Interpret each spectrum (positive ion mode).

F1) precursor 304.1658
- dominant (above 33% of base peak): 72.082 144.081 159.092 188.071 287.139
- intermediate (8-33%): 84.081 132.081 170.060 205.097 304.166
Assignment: Likely Val-trp, CC(C)C(N)C(=O)NC(Cc1c[nH]c2ccccc12)C(=O)O or a close isomer (C16H21N3O3, [M+H]+). Class: Carboxylic acids and derivatives. It comes off at 132 s.
Peak assignments: 72.082 C4H10N+; 84.081 C5H10N+; 132.081 C9H10N+; 144.081 C10H10N+; 159.092 C10H11N2+; 170.060 C11H8NO+; 188.071 C11H10NO2+; 205.097 C11H13N2O2+ loss of C5H9NO; 287.139 C16H19N2O3+ loss of NH3; 304.166 C16H22N3O3+ precursor
Ranked candidates for C16H21N3O3 [M+H]+: Val-trp, CC(C)C(N)C(=O)NC(Cc1c[nH]c2ccccc12)C(=O)O 74%; tryptophylvaline, CC(C)C(NC(=O)C(N)Cc1c[nH]c2ccccc12)C(=O)O 4%; 2-(2-aminopentanoylamino)-3-(1H-indol-3-yl)propanoic acid, CCCC(N)C(=O)NC(Cc1c[nH]c2ccccc12)C(=O)O 3%; none of these 19%

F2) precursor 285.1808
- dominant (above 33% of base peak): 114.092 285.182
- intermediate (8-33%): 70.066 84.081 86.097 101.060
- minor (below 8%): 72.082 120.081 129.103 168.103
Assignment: C14H25N2O4+; most likely C14H24N2O4 as [M+H]+. No structure assigned. It comes off at 133 s.
Peak assignments: 70.066 C4H8N+; 72.082 C4H10N+; 84.081 C5H10N+; 86.097 C5H12N+; 101.060 C5H9O2+; 114.092 C6H12NO+; 120.081 C8H10N+; 129.103 C6H13N2O+; 168.103 C9H14NO2+; 285.182 C14H25N2O4+ precursor

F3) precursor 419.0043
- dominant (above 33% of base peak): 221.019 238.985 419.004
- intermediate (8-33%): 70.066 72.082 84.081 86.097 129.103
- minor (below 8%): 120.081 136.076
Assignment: Small ions: 136.076 C8H10NO+, 129.103 C6H13N2O+, 120.081 C8H10N+, 86.097 C5H12N+, 84.081 C5H10N+, 72.082 C4H10N+, 70.066 C4H8N+. Often a marker: 136.076 (tyrosine immonium), 120.081 (phenylalanine immonium), 86.097 (leucine or isoleucine immonium); isomers are possible. No confident formula. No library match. It comes off at 134 s.

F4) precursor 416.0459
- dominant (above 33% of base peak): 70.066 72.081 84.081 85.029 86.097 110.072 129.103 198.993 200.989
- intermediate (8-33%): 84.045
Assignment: Small ions: 129.103 C6H13N2O+, 110.072 C5H8N3+, 86.097 C5H12N+, 85.029 C4H5O2+, 84.081 C5H10N+, 84.045 C4H6NO+, 72.081 C4H10N+. Often a marker: 110.072 (histidine immonium), 86.097 (leucine or isoleucine immonium), 84.081 (lysine or pipecolate immonium); isomers are possible. No confident formula. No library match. It comes off at 134 s.

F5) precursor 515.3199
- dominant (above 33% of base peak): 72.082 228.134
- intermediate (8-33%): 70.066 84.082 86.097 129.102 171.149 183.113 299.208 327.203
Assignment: C23H43N6O7+; most likely C23H42N6O7 as [M+H]+. No structure assigned. Class: Carboxylic acids and derivatives. It comes off at 135 s.
Peak assignments: 70.066 C4H8N+; 72.082 C4H10N+; 84.082 C5H10N+; 86.097 C5H12N+; 129.102 C6H13N2O+; 171.149 C9H19N2O+; 183.113 C9H15N2O2+; 228.134 C10H18N3O3+; 299.208 C14H27N4O3+; 327.203 C15H27N4O4+
Ranked candidates for C23H42N6O7 [M+H]+: CC(NC(=O)C(NC(=O)C(C)NC(=O)CNC(=O)C(NC(=O)C(N)C(C)C)C(C)C)C(C)C)C(=O)O (in silico) 13%; none of these 87%

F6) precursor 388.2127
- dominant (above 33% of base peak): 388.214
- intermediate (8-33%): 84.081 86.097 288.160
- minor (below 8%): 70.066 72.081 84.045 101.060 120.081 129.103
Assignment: Small ions: 129.103 C6H13N2O+, 120.081 C8H10N+, 101.060 C5H9O2+, 86.097 C5H12N+, 84.081 C5H10N+, 84.045 C4H6NO+, 72.081 C4H10N+, 70.066 C4H8N+. Often a marker: 120.081 (phenylalanine immonium), 86.097 (leucine or isoleucine immonium), 84.081 (lysine or pipecolate immonium); isomers are possible. No confident formula. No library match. It comes off at 135 s.

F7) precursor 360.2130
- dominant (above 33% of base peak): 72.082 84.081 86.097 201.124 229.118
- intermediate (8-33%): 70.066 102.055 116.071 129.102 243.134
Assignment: C16H30N3O6+; most likely C16H29N3O6 as [M+H]+. No structure assigned. It comes off at 136 s.
Peak assignments: 70.066 C4H8N+; 72.082 C4H10N+; 84.081 C5H10N+; 86.097 C5H12N+; 102.055 C4H8NO2+; 116.071 C5H10NO2+; 129.102 C6H13N2O+; 201.124 C9H17N2O3+; 229.118 C10H17N2O4+; 243.134 C11H19N2O4+
Ranked candidates for C16H29N3O6 [M+H]+: Val-Glu-Ile, CCC(C)C(NC(=O)C(CCC(=O)O)NC(=O)C(N)C(C)C)C(=O)O 7%; Glu-Val-Ile, CCC(C)C(NC(=O)C(NC(=O)C(N)CCC(=O)O)C(C)C)C(=O)O 3%; none of these 90%

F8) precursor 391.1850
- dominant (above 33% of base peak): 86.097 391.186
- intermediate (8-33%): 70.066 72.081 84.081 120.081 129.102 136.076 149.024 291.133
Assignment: Small ions: 136.076 C8H10NO+, 129.102 C6H13N2O+, 120.081 C8H10N+, 86.097 C5H12N+, 84.081 C5H10N+, 72.081 C4H10N+, 70.066 C4H8N+. Often a marker: 136.076 (tyrosine immonium), 120.081 (phenylalanine immonium), 86.097 (leucine or isoleucine immonium); isomers are possible. No confident formula. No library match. It comes off at 137 s.

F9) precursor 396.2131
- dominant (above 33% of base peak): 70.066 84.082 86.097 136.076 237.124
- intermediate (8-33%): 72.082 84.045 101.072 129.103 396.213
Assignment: [M+H]+ of C19H29N3O6; a weak lead is Thr-Tyr-Ile, CCC(C)C(NC(=O)C(Cc1ccc(O)cc1)NC(=O)C(N)C(C)O)C(=O)O or something close to it. It comes off at 137 s.
Peak assignments: 70.066 C4H8N+; 72.082 C4H10N+; 84.045 C4H6NO+; 84.082 C5H10N+; 86.097 C5H12N+; 101.072 C4H9N2O+; 129.103 C6H13N2O+; 136.076 C8H10NO+; 237.124 C12H17N2O3+; 396.213 C19H30N3O6+ precursor

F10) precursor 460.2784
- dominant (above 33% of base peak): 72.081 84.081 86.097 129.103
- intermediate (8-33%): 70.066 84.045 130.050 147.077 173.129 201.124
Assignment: C20H38N5O7+; most likely C20H37N5O7 as [M+H]+. No structure assigned. This scan alone may not settle the call. It comes off at 137 s.
Peak assignments: 70.066 C4H8N+; 72.081 C4H10N+; 84.045 C4H6NO+; 84.081 C5H10N+; 86.097 C5H12N+; 129.103 C6H13N2O+; 130.050 C5H8NO3+; 147.077 C5H11N2O3+; 173.129 C8H17N2O2+; 201.124 C9H17N2O3+

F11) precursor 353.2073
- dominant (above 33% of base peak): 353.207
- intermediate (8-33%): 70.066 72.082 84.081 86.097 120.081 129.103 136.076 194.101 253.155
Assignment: Ion formula probably C18H29N2O5+. It comes off at 138 s.
Peak assignments: 70.066 C4H8N+; 72.082 C4H10N+; 84.081 C5H10N+; 86.097 C5H12N+; 120.081 C8H10N+; 129.103 C6H13N2O+; 136.076 C8H10NO+; 253.155 C13H21N2O3+; 353.207 C18H29N2O5+ precursor

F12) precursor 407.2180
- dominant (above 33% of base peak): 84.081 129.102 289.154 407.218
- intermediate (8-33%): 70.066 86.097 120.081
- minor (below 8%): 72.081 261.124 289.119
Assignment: Small ions: 129.102 C6H13N2O+, 120.081 C8H10N+, 86.097 C5H12N+, 84.081 C5H10N+, 72.081 C4H10N+, 70.066 C4H8N+. Often a marker: 120.081 (phenylalanine immonium), 86.097 (leucine or isoleucine immonium), 84.081 (lysine or pipecolate immonium); isomers are possible. No confident formula. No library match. It comes off at 138 s.

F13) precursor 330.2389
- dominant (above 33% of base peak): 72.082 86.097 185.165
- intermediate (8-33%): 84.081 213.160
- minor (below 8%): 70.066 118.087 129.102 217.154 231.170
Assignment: C16H32N3O4+; most likely C16H31N3O4 as [M+H]+. No structure assigned. Class: Polypeptides. It comes off at 138 s.
Peak assignments: 70.066 C4H8N+; 72.082 C4H10N+; 84.081 C5H10N+; 86.097 C5H12N+; 118.087 C5H12NO2+; 129.102 C6H13N2O+; 185.165 C10H21N2O+; 213.160 C11H21N2O2+; 231.170 C11H23N2O3+ loss of C5H9NO
Ranked candidates for C16H31N3O4 [M+H]+: Leu-Val-Val, CC(C)CC(N)C(=O)NC(C(=O)NC(C(=O)O)C(C)C)C(C)C 11%; Ile-Val-Val, CCC(C)C(N)C(=O)NC(C(=O)NC(C(=O)O)C(C)C)C(C)C 5%; Val-Ile-Val, CCC(C)C(NC(=O)C(N)C(C)C)C(=O)NC(C(=O)O)C(C)C 5%; Val-Leu-Val, CC(C)CC(NC(=O)C(N)C(C)C)C(=O)NC(C(=O)O)C(C)C 3%; none of these 76%

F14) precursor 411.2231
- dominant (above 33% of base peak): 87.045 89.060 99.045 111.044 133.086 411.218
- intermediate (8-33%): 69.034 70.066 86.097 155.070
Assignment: Small ions: 133.086 C6H13O3+, 111.044 C6H7O2+, 99.045 C5H7O2+, 89.060 C4H9O2+, 87.045 C4H7O2+, 86.097 C5H12N+, 70.066 C4H8N+, 69.034 C4H5O+. Often a marker: 133.086 (polyethylene glycol unit), 89.060 (polyethylene glycol unit), 86.097 (leucine or isoleucine immonium); isomers are possible. No confident formula. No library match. It comes off at 139 s.

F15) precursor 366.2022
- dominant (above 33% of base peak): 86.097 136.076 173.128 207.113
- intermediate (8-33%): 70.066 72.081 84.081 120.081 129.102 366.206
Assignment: [M+H]+ of C18H27N3O5; a weak lead is Thr-Val-Phe, CC(C)C(NC(=O)C(N)C(C)O)C(=O)NC(Cc1ccccc1)C(=O)O or something close to it. Class: Polypeptides. It comes off at 139 s.
Peak assignments: 70.066 C4H8N+; 72.081 C4H10N+; 84.081 C5H10N+; 86.097 C5H12N+; 120.081 C8H10N+; 129.102 C6H13N2O+; 136.076 C8H10NO+; 173.128 C8H17N2O2+; 207.113 C11H15N2O2+; 366.206 C18H28N3O5+ precursor
Ranked candidates for C18H27N3O5 [M+H]+: Thr-Val-Phe, CC(C)C(NC(=O)C(N)C(C)O)C(=O)NC(Cc1ccccc1)C(=O)O 57%; Val-Thr-Phe, CC(C)C(N)C(=O)NC(C(=O)NC(Cc1ccccc1)C(=O)O)C(C)O 3%; none of these 40%

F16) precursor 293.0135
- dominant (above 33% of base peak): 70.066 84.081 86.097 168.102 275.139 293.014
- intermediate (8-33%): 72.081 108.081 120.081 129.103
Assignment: The ion is C9H10N4NaO2S2+. Another ion of the same compound would help confirm this. It comes off at 140 s.

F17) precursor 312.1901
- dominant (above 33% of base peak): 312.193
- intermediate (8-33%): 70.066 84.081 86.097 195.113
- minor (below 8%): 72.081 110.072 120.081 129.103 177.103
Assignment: Small ions: 129.103 C6H13N2O+, 120.081 C8H10N+, 110.072 C5H8N3+, 86.097 C5H12N+, 84.081 C5H10N+, 72.081 C4H10N+. Often a marker: 120.081 (phenylalanine immonium), 110.072 (histidine immonium), 86.097 (leucine or isoleucine immonium); isomers are possible. No confident formula. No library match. It comes off at 141 s.

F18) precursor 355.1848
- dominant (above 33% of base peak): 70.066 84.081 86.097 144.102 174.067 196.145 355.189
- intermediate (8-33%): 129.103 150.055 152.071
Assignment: Small ions: 152.071 C8H10NO2+, 144.102 C7H14NO2+, 129.103 C6H13N2O+, 86.097 C5H12N+, 84.081 C5H10N+, 70.066 C4H8N+. Often a marker: 86.097 (leucine or isoleucine immonium), 84.081 (lysine or pipecolate immonium), 70.066 (proline immonium); isomers are possible. No confident formula. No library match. It comes off at 141 s.

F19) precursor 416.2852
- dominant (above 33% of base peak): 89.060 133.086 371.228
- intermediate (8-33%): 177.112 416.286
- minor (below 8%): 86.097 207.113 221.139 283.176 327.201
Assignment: C18H42NO9+; most likely C18H38O9 as [M+NH4]+. No structure assigned. Class: Organooxygen compounds. It comes off at 142 s.
Peak assignments: 89.060 C4H9O2+; 133.086 C6H13O3+; 177.112 C8H17O4+; 221.139 C10H21O5+; 371.228 C16H35O9+ loss of C2H7N; 416.286 C18H42NO9+ precursor
Ranked candidates for C18H38O9 [M+NH4]+: 3,6,9,12,15,18,21,24-octaoxahexacosan-1-ol, CCOCCOCCOCCOCCOCCOCCOCCOCCO 41%; none of these 59%

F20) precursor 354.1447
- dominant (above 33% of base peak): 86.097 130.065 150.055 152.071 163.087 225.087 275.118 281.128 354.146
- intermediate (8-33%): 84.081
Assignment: Tentatively Cc1ncc(CO)c(C2NC(C(=O)O)Cc3c2[nH]c2ccccc32)c1O (C19H19N3O4, [M+H]+). It comes off at 142 s.
Peak assignments: 84.081 C5H10N+; 86.097 C5H12N+; 130.065 C9H8N+; 150.055 C8H8NO2+; 152.071 C8H10NO2+; 163.087 C9H11N2O+; 225.087 C10H13N2O4+; 275.118 C18H15N2O+ loss of CH5NO3; 281.128 C17H17N2O2+ loss of C2H3NO2; 354.146 C19H20N3O4+ precursor
Ranked candidates for C19H19N3O4 [M+H]+: Cc1ncc(CO)c(C2NC(C(=O)O)Cc3c2[nH]c2ccccc32)c1O 51%; none of these 49%

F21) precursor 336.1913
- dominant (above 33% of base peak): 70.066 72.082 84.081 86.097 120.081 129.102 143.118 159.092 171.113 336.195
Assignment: [M+H]+ of C17H25N3O4; a weak lead is Ala-Val-Phe, CC(N)C(=O)NC(C(=O)NC(Cc1ccccc1)C(=O)O)C(C)C or something close to it. It comes off at 143 s.
Peak assignments: 70.066 C4H8N+; 72.082 C4H10N+; 84.081 C5H10N+; 86.097 C5H12N+; 120.081 C8H10N+; 129.102 C6H13N2O+; 143.118 C7H15N2O+; 159.092 C10H11N2+; 171.113 C8H15N2O2+; 336.195 C17H26N3O4+ precursor
Ranked candidates for C17H25N3O4 [M+H]+: Gly-Leu-Phe, CC(C)CC(NC(=O)CN)C(=O)NC(Cc1ccccc1)C(=O)O 8%; Ala-Val-Phe, CC(N)C(=O)NC(C(=O)NC(Cc1ccccc1)C(=O)O)C(C)C 6%; Val-Ala-Phe, CC(NC(=O)C(N)C(C)C)C(=O)NC(Cc1ccccc1)C(=O)O 4%; none of these 82%

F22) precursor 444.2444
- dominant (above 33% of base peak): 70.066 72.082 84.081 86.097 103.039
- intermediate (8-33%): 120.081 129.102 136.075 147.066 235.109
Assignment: Ion formula probably C18H38NO11+. Class: Carboxylic acids and derivatives. It comes off at 143 s.
Peak assignments: 103.039 C4H7O3+; 147.066 C6H11O4+

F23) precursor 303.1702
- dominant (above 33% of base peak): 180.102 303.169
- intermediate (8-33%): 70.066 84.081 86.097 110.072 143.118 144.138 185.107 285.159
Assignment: C17H23N2O3+; most likely C17H22N2O3 as [M+H]+. No structure assigned. It comes off at 144 s.
Peak assignments: 70.066 C4H8N+; 84.081 C5H10N+; 86.097 C5H12N+; 143.118 C7H15N2O+; 144.138 C8H18NO+; 180.102 C10H14NO2+; 185.107 C12H13N2+; 303.169 C17H23N2O3+ precursor

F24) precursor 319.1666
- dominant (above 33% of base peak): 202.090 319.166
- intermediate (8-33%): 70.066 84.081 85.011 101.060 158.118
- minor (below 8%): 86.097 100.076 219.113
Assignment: Ion formula probably C17H23N2O4+. It comes off at 144 s.
Peak assignments: 70.066 C4H8N+; 84.081 C5H10N+; 86.097 C5H12N+; 100.076 C5H10NO+; 101.060 C5H9O2+; 158.118 C8H16NO2+; 219.113 C12H15N2O2+; 319.166 C17H23N2O4+ precursor

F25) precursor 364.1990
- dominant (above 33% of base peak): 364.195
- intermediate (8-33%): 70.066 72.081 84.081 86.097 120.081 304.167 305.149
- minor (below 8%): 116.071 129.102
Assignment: Small ions: 129.102 C6H13N2O+, 120.081 C8H10N+, 116.071 C5H10NO2+, 86.097 C5H12N+, 84.081 C5H10N+, 72.081 C4H10N+, 70.066 C4H8N+. Often a marker: 120.081 (phenylalanine immonium), 86.097 (leucine or isoleucine immonium), 84.081 (lysine or pipecolate immonium); isomers are possible. No confident formula. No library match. It comes off at 146 s.

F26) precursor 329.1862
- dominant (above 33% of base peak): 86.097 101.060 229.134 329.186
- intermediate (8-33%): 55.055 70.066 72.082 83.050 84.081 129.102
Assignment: Candidate ion formulas, none certain: C19H25N2O3+ (score 0.71, explains 84%). Top candidate: [M+H]+ of C19H24N2O3. Assuming C19H25N2O3+: assigned ions: 229.134 C14H17N2O+, 129.102 C6H13N2O+, 101.060 C5H9O2+, 86.097 C5H12N+, 84.081 C5H10N+, 83.050 C5H7O+, 72.082 C4H10N+, 70.066 C4H8N+, 55.055 C4H7+. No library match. It comes off at 147 s.

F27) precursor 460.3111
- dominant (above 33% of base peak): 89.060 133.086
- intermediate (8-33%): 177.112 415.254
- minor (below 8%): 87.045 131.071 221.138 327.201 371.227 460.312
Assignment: Tentatively PEG-10EO, CCOCCOCCOCCOCCOCCOCCOCCOCCOCCO (C20H42O10, [M+NH4]+). Class: Organooxygen compounds. It comes off at 147 s.
Peak assignments: 87.045 C4H7O2+; 89.060 C4H9O2+; 133.086 C6H13O3+; 177.112 C8H17O4+; 221.138 C10H21O5+; 415.254 C18H39O10+ loss of C2H7N; 460.312 C20H46NO10+ precursor
Ranked candidates for C20H42O10 [M+NH4]+: PEG-10EO, CCOCCOCCOCCOCCOCCOCCOCCOCCOCCO 55%; none of these 45%

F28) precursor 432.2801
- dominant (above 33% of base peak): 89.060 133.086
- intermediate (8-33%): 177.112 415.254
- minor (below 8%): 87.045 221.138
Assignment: Likely Nonaethylene glycol, OCCOCCOCCOCCOCCOCCOCCOCCOCCO (C18H38O10, [M+NH4]+). Class: Organooxygen compounds. It comes off at 148 s.
Peak assignments: 87.045 C4H7O2+; 89.060 C4H9O2+; 133.086 C6H13O3+; 177.112 C8H17O4+; 415.254 C18H39O10+ loss of NH3
Ranked candidates for C18H38O10 [M+NH4]+: Nonaethylene glycol, OCCOCCOCCOCCOCCOCCOCCOCCOCCO 88%; none of these 12%

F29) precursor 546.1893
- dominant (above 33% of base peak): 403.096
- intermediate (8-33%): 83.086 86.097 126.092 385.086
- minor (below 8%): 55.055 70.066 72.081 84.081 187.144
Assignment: Small ions: 126.092 C7H12NO+, 86.097 C5H12N+, 84.081 C5H10N+, 83.086 C6H11+, 70.066 C4H8N+. No confident formula. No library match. It comes off at 148 s.

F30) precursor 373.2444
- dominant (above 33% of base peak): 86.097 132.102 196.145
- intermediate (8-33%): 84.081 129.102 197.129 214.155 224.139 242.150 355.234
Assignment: [M+H]+ of C17H32N4O5; a weak lead is Gln-Leu-Ile, CCC(C)C(NC(=O)C(CC(C)C)NC(=O)C(N)CCC(N)=O)C(=O)O or something close to it. It comes off at 150 s.
Peak assignments: 84.081 C5H10N+; 86.097 C5H12N+; 129.102 C6H13N2O+; 132.102 C6H14NO2+; 196.145 C10H18N3O+; 197.129 C10H17N2O2+; 214.155 C10H20N3O2+; 224.139 C11H18N3O2+; 242.150 C11H20N3O3+; 355.234 C17H31N4O4+ loss of H2O
Ranked candidates for C17H32N4O5 [M+H]+: Gln-Ile-Leu, CCC(C)C(NC(=O)C(N)CCC(N)=O)C(=O)NC(CC(C)C)C(=O)O 8%; Gln-Leu-Ile, CCC(C)C(NC(=O)C(CC(C)C)NC(=O)C(N)CCC(N)=O)C(=O)O 5%; Gln-Leu-Leu, CC(C)CC(NC(=O)C(CC(C)C)NC(=O)C(N)CCC(N)=O)C(=O)O 5%; none of these 82%

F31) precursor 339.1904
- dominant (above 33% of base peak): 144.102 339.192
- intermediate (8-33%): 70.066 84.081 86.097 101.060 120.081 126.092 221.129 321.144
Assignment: Ion formula probably C17H27N2O5+. It comes off at 151 s.
Peak assignments: 70.066 C4H8N+; 84.081 C5H10N+; 86.097 C5H12N+; 101.060 C5H9O2+; 120.081 C8H10N+; 126.092 C7H12NO+; 144.102 C7H14NO2+; 221.129 C12H17N2O2+; 339.192 C17H27N2O5+ precursor
Ranked candidates for C17H26N2O5 [M+H]+: O=C(O)C1CCCN1C(=O)C1CCCC(N2CCCC2C(=O)O)C1 12%; none of these 88%

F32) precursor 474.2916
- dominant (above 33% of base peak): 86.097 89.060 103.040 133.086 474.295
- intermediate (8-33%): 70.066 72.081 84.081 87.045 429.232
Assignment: Small ions: 133.086 C6H13O3+, 103.040 C4H7O3+, 89.060 C4H9O2+, 87.045 C4H7O2+, 86.097 C5H12N+, 84.081 C5H10N+, 72.081 C4H10N+, 70.066 C4H8N+. Often a marker: 133.086 (polyethylene glycol unit), 89.060 (polyethylene glycol unit), 86.097 (leucine or isoleucine immonium); isomers are possible. Candidate ion formulas, none certain: C20H44NO11+ (score 0.41, explains 87%). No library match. It comes off at 151 s.

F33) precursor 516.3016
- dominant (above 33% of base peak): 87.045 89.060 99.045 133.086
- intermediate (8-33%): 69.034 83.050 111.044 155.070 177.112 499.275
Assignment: Ion formula probably C22H46NO12+. It comes off at 151 s.
Peak assignments: 69.034 C4H5O+; 83.050 C5H7O+; 87.045 C4H7O2+; 89.060 C4H9O2+; 99.045 C5H7O2+; 111.044 C6H7O2+; 133.086 C6H13O3+; 155.070 C8H11O3+; 177.112 C8H17O4+; 499.275 C22H43O12+ loss of NH3
Ranked candidates for C22H42O12 [M+NH4]+: OCCOCCOCCOCCOC1COC2C(OCCOCCOCCOCCO)COC12 28%; O=C(CCCCC(=O)OCCOCCOCCOCCO)OCCOCCOCCOCCO 6%; OCCOCCOCCOCCOCCOC1COC2C(OCCOCCOCCO)COC12 (in silico) 3%; none of these 63%

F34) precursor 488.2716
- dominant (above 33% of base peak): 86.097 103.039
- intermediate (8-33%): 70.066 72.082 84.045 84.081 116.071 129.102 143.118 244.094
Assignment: Ion formula probably C20H42NO12+. Class: Carboxylic acids and derivatives. It comes off at 151 s.
Peak assignments: 103.039 C4H7O3+

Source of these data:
Organism or sample type: Homo sapiens
MS platform: Q Exactive
Treatment: anti-inflammatory diet
Clinical group: rheumatoid arthritis
Time: visit T2
Material: feces
Extract: methanol-water (1:1)
Method: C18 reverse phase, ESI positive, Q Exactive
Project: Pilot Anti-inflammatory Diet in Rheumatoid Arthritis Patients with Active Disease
